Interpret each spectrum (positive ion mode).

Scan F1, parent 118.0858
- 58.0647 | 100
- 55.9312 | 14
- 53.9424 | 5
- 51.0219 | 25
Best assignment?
Tentative composition C5H12NO2+. Confidence 0.86. It comes off at 0.2 min.
Peaks: 51.0219 = C4H3+ (loss of CH9NO2); 58.0647 = C3H8N+ (loss of C2H4O2)

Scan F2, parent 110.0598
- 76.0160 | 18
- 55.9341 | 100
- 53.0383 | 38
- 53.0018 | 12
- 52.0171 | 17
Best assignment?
Ion formula C6H8NO+; adduct and structure open. Much of the strong signal is not assigned to this ion. It comes off at 0.4 min.

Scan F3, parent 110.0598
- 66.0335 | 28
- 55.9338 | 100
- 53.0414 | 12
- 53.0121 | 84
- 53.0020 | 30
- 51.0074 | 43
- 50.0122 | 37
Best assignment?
Likely formula C6H7NO ([M+H]+, ion C6H8NO+). Much of the strong signal is not assigned to this ion. It comes off at 0.5 min.

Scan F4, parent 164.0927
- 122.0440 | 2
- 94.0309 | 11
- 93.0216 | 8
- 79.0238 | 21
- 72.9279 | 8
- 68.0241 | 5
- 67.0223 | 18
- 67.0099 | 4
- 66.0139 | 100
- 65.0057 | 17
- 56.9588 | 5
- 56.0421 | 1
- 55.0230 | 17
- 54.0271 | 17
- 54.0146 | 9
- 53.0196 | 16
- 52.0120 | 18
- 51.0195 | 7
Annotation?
Tentative composition C7H10N5+. A better scan would help confirm this. Much of the strong signal is not assigned to this ion. It comes off at 0.5 min.

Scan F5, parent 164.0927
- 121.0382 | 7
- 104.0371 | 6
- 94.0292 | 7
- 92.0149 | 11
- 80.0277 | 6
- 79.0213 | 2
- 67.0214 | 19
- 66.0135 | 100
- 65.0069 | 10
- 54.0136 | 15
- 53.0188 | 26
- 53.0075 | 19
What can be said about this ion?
Ion formula C7H10N5+; adduct and structure open. A better scan would help confirm this. Much of the strong signal is not assigned to this ion. It comes off at 0.5 min.

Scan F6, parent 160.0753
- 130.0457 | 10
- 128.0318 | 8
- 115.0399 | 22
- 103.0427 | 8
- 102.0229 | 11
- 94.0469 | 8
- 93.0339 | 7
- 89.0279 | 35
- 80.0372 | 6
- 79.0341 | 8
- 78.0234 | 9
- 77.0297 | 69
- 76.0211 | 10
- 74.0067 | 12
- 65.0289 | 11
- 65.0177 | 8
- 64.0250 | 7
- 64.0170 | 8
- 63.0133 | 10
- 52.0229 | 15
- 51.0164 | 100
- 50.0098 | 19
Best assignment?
Tentative composition C10H10NO+. Much of the strong signal is not assigned to this ion. It comes off at 0.5 min.

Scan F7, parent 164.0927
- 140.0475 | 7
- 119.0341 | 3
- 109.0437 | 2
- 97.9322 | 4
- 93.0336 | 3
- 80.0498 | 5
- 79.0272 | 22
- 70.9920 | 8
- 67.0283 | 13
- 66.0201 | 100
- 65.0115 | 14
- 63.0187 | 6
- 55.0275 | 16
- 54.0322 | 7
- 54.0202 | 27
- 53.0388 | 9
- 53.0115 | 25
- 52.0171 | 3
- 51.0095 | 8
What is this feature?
Likely 6-dimethylaminopurine, CN(C)c1ncnc2nc[nH]c12 (C7H9N5, [M+H]+). Confidence 0.84. It comes off at 0.6 min.
Peaks: 53.0388 = C4H5+; 54.0322 = C3H4N+; 55.0275 = C2H3N2+; 67.0283 = C3H3N2+ (loss of C4H7N3); 79.0272 = C4H3N2+ (loss of C3H7N3); 80.0498 = C5H6N+ (loss of C2H4N4)
Possible structures for C7H9N5 [M+H]+ (probability): 6-dimethylaminopurine, CN(C)c1ncnc2nc[nH]c12 0.84; other 0.16

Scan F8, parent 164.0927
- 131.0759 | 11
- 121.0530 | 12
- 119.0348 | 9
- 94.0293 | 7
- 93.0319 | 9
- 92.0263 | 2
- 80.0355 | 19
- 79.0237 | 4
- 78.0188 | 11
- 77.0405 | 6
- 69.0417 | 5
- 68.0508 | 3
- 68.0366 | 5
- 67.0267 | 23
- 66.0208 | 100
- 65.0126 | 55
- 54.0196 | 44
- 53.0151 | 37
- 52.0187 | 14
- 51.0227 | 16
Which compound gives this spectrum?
Likely 6-dimethylaminopurine, CN(C)c1ncnc2nc[nH]c12 (C7H9N5, [M+H]+). Confidence 0.84. It comes off at 0.7 min.
Peaks: 51.0227 = C4H3+; 52.0187 = C3H2N+; 65.0126 = C3HN2+ (loss of C4H9N3); 119.0348 = C5H3N4+ (loss of C2H7N)
Possible structures for C7H9N5 [M+H]+ (probability): 6-dimethylaminopurine, CN(C)c1ncnc2nc[nH]c12 0.84; other 0.16

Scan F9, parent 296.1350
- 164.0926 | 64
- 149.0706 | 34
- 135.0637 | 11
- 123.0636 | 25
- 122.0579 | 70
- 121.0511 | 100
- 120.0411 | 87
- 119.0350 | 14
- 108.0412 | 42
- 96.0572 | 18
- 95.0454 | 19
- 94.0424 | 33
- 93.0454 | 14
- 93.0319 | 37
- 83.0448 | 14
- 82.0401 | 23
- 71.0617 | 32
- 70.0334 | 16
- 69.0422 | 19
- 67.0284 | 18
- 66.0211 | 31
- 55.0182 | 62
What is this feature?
Likely N6,N6-Dimethyladenosine, CN(C)c1ncnc2c1ncn2C1OC(CO)C(O)C1O (C12H17N5O4, [M+H]+). Confidence 0.75. It comes off at 0.7 min.
Peaks: 55.0182 = C3H3O+; 67.0284 = C3H3N2+; 71.0617 = C3H7N2+; 82.0401 = C3H4N3+; 93.0454 = C5H5N2+; 121.0511 = C5H5N4+; 135.0637 = C5H11O4+; 149.0706 = C8H9N2O+; 164.0926 = C7H10N5+
Possible structures for C12H17N5O4 [M+H]+ (probability): N6,N6-Dimethyladenosine, CN(C)c1ncnc2c1ncn2C1OC(CO)C(O)C1O 0.75; other 0.25

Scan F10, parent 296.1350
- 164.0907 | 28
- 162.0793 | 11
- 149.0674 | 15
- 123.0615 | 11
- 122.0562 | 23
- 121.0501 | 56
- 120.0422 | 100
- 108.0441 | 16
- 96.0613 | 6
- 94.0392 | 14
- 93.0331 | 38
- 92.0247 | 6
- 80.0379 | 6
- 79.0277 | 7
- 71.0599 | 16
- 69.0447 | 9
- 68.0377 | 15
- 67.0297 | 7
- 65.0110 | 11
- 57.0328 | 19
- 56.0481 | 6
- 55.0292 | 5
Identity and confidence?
Likely N6,N6-Dimethyladenosine, CN(C)c1ncnc2c1ncn2C1OC(CO)C(O)C1O (C12H17N5O4, [M+H]+). Confidence 0.75. It comes off at 0.7 min.
Peaks: 55.0292 = C2H3N2+; 56.0481 = C3H6N+; 57.0328 = C3H5O+; 67.0297 = C3H3N2+; 69.0447 = C3H5N2+; 71.0599 = C3H7N2+; 79.0277 = C4H3N2+; 92.0247 = C4H2N3+; 93.0331 = C6H5O+; 108.0441 = C6H6NO+; 164.0907 = C6H14NO4+
Possible structures for C12H17N5O4 [M+H]+ (probability): N6,N6-Dimethyladenosine, CN(C)c1ncnc2c1ncn2C1OC(CO)C(O)C1O 0.75; other 0.25

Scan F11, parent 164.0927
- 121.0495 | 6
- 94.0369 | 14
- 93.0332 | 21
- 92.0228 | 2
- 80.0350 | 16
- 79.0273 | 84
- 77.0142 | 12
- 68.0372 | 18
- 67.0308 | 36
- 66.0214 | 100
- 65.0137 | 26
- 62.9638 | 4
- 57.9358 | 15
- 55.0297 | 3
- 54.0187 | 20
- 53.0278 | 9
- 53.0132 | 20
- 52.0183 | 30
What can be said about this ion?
Likely 6-dimethylaminopurine, CN(C)c1ncnc2nc[nH]c12 (C7H9N5, [M+H]+). Confidence 0.87. It comes off at 0.7 min.
Peaks: 52.0183 = C3H2N+; 53.0132 = C2HN2+; 65.0137 = C3HN2+ (loss of C4H9N3); 77.0142 = C4HN2+ (loss of C3H9N3); 79.0273 = C4H3N2+ (loss of C3H7N3); 121.0495 = C5H5N4+ (loss of C2H5N)
Possible structures for C7H9N5 [M+H]+ (probability): 6-dimethylaminopurine, CN(C)c1ncnc2nc[nH]c12 0.87; other 0.13

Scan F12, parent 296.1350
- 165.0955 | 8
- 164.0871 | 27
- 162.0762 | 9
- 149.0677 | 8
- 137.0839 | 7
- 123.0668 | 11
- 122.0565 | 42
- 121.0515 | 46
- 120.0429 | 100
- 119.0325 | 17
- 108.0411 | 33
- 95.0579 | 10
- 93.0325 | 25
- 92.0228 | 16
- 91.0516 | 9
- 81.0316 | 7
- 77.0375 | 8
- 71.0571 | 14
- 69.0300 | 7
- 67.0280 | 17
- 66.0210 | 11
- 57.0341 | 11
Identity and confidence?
Likely N6,N6-Dimethyladenosine, CN(C)c1ncnc2c1ncn2C1OC(CO)C(O)C1O (C12H17N5O4, [M+H]+). Confidence 0.76. It comes off at 0.7 min.
Peaks: 57.0341 = C3H5O+; 67.0280 = C3H3N2+; 77.0375 = C6H5+; 92.0228 = C4H2N3+; 93.0325 = C6H5O+; 119.0325 = C4H7O4+; 121.0515 = C5H5N4+; 123.0668 = C5H7N4+
Possible structures for C12H17N5O4 [M+H]+ (probability): N6,N6-Dimethyladenosine, CN(C)c1ncnc2c1ncn2C1OC(CO)C(O)C1O 0.76; other 0.24

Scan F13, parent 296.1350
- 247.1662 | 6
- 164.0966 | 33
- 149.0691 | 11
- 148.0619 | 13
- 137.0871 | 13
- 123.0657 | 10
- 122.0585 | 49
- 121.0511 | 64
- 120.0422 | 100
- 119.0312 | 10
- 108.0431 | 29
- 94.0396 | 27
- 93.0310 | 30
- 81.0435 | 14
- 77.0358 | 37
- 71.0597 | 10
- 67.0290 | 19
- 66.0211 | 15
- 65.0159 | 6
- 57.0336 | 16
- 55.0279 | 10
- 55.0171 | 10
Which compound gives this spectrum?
Likely N6,N6-Dimethyladenosine, CN(C)c1ncnc2c1ncn2C1OC(CO)C(O)C1O (C12H17N5O4, [M+H]+). Confidence 0.75. It comes off at 0.7 min.
Peaks: 55.0171 = C3H3O+; 55.0279 = C2H3N2+; 57.0336 = C3H5O+; 67.0290 = C3H3N2+; 71.0597 = C3H7N2+; 81.0435 = C4H5N2+; 94.0396 = C4H4N3+; 108.0431 = C6H6NO+; 121.0511 = C5H5N4+; 148.0619 = C6H6N5+
Possible structures for C12H17N5O4 [M+H]+ (probability): N6,N6-Dimethyladenosine, CN(C)c1ncnc2c1ncn2C1OC(CO)C(O)C1O 0.75; other 0.25

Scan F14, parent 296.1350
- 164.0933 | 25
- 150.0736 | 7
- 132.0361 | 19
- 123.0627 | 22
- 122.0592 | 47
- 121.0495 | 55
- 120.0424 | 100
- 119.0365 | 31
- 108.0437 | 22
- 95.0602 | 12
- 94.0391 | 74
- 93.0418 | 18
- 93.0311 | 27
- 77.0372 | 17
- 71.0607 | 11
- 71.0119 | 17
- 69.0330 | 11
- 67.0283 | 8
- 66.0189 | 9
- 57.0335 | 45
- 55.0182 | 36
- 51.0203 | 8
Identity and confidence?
Likely N6,N6-Dimethyladenosine, CN(C)c1ncnc2c1ncn2C1OC(CO)C(O)C1O (C12H17N5O4, [M+H]+). Confidence 0.74. It comes off at 0.7 min.
Peaks: 55.0182 = C3H3O+; 57.0335 = C3H5O+; 67.0283 = C3H3N2+; 69.0330 = C4H5O+; 71.0119 = C3H3O2+; 71.0607 = C3H7N2+; 77.0372 = C6H5+; 94.0391 = C4H4N3+; 95.0602 = C5H7N2+; 108.0437 = C6H6NO+; 122.0592 = C7H8NO+; 164.0933 = C7H10N5+
Possible structures for C12H17N5O4 [M+H]+ (probability): N6,N6-Dimethyladenosine, CN(C)c1ncnc2c1ncn2C1OC(CO)C(O)C1O 0.74; other 0.26

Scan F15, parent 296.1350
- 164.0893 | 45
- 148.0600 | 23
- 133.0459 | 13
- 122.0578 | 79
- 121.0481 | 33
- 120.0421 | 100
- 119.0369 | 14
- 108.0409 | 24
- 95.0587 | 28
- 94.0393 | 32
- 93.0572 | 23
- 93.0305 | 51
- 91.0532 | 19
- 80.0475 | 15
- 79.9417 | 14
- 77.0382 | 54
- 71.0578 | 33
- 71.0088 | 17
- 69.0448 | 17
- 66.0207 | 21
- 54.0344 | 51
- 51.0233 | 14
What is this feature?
Likely N6,N6-Dimethyladenosine, CN(C)c1ncnc2c1ncn2C1OC(CO)C(O)C1O (C12H17N5O4, [M+H]+). Confidence 0.78. It comes off at 0.7 min.
Peaks: 51.0233 = C4H3+; 54.0344 = C3H4N+; 69.0448 = C3H5N2+; 77.0382 = C6H5+; 91.0532 = C7H7+; 94.0393 = C4H4N3+; 95.0587 = C5H7N2+
Possible structures for C12H17N5O4 [M+H]+ (probability): N6,N6-Dimethyladenosine, CN(C)c1ncnc2c1ncn2C1OC(CO)C(O)C1O 0.78; other 0.22

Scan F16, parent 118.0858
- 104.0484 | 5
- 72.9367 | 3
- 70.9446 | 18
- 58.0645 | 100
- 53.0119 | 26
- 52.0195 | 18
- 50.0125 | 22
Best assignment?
Ion formula C5H12NO2+; adduct and structure open. Class: Carboxylic acids and derivatives. A better scan would help confirm this. Confidence 0.98. It comes off at 0.7 min.
Peaks: 52.0195 = C3H2N+ (loss of C2H10O2); 58.0645 = C3H8N+ (loss of C2H4O2)

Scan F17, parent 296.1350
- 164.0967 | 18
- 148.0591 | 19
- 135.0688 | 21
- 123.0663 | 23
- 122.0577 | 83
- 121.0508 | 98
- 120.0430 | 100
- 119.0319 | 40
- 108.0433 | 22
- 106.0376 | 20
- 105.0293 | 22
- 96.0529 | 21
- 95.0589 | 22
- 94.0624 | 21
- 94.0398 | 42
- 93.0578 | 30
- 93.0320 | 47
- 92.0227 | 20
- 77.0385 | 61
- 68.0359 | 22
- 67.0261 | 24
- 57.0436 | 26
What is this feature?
Likely N6,N6-Dimethyladenosine, CN(C)c1ncnc2c1ncn2C1OC(CO)C(O)C1O (C12H17N5O4, [M+H]+). Confidence 0.77. It comes off at 0.7 min.
Peaks: 57.0436 = C2H5N2+; 77.0385 = C6H5+; 92.0227 = C4H2N3+; 94.0398 = C4H4N3+; 95.0589 = C5H7N2+; 105.0293 = C2H5N2O3+; 108.0433 = C6H6NO+; 120.0430 = C7H6NO+; 148.0591 = C5H10NO4+
Possible structures for C12H17N5O4 [M+H]+ (probability): N6,N6-Dimethyladenosine, CN(C)c1ncnc2c1ncn2C1OC(CO)C(O)C1O 0.77; other 0.23

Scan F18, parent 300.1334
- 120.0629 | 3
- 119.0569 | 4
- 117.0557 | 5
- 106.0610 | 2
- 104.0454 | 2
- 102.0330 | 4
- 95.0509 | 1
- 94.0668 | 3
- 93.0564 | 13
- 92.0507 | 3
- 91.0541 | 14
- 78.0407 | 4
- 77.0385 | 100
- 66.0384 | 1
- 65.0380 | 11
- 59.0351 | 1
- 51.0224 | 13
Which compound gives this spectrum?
Likely formula C16H17N3O3 ([M+H]+, ion C16H18N3O3+). Confidence 0.78. It comes off at 0.8 min.
Peaks: 51.0224 = C4H3+; 65.0380 = C5H5+; 77.0385 = C6H5+; 91.0541 = C7H7+; 117.0557 = C5H9O3+

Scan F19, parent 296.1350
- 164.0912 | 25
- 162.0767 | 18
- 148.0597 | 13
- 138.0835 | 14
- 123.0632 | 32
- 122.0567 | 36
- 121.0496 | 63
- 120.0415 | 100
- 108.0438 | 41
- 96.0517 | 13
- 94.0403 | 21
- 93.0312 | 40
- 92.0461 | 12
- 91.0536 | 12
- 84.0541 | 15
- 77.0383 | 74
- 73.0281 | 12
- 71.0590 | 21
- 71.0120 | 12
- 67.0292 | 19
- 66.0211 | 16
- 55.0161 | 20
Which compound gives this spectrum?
Likely N6,N6-Dimethyladenosine, CN(C)c1ncnc2c1ncn2C1OC(CO)C(O)C1O (C12H17N5O4, [M+H]+). Confidence 0.73. It comes off at 0.8 min.
Peaks: 67.0292 = C3H3N2+; 71.0120 = C3H3O2+; 71.0590 = C3H7N2+; 73.0281 = C3H5O2+; 77.0383 = C6H5+; 84.0541 = C3H6N3+; 91.0536 = C7H7+; 94.0403 = C4H4N3+; 108.0438 = C6H6NO+
Possible structures for C12H17N5O4 [M+H]+ (probability): N6,N6-Dimethyladenosine, CN(C)c1ncnc2c1ncn2C1OC(CO)C(O)C1O 0.73; other 0.27

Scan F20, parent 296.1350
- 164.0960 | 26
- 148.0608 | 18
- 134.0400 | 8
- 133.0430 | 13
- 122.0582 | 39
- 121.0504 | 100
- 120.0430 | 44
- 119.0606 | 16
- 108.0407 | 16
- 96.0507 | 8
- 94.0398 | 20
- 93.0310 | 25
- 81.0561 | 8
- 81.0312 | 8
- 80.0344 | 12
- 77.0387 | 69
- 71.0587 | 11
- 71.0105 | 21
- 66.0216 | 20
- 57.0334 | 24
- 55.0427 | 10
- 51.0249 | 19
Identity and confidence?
Likely N6,N6-Dimethyladenosine, CN(C)c1ncnc2c1ncn2C1OC(CO)C(O)C1O (C12H17N5O4, [M+H]+). Confidence 0.79. It comes off at 0.8 min.
Peaks: 57.0334 = C3H5O+; 71.0587 = C3H7N2+; 77.0387 = C6H5+; 80.0344 = CH6NO3+; 94.0398 = C4H4N3+; 119.0606 = C7H7N2+; 120.0430 = C7H6NO+
Possible structures for C12H17N5O4 [M+H]+ (probability): N6,N6-Dimethyladenosine, CN(C)c1ncnc2c1ncn2C1OC(CO)C(O)C1O 0.79; other 0.21

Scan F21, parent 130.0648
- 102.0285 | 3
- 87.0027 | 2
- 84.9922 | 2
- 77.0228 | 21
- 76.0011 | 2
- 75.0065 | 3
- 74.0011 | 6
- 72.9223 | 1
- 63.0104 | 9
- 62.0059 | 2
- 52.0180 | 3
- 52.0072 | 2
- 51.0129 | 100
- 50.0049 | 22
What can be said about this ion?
Tentative composition C9H8N+. Much of the strong signal is not assigned to this ion. It comes off at 0.8 min.

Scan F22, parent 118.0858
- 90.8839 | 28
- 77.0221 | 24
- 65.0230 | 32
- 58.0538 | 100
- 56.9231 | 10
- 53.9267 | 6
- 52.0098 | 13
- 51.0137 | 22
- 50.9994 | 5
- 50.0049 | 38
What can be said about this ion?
Tentative composition C5H12NO2+. Much of the strong signal is not assigned to this ion. It comes off at 0.8 min.

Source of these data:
Species: Antarctic bacteria
Acquired on: Agilent QTOF
Run details: medium: M1
Study: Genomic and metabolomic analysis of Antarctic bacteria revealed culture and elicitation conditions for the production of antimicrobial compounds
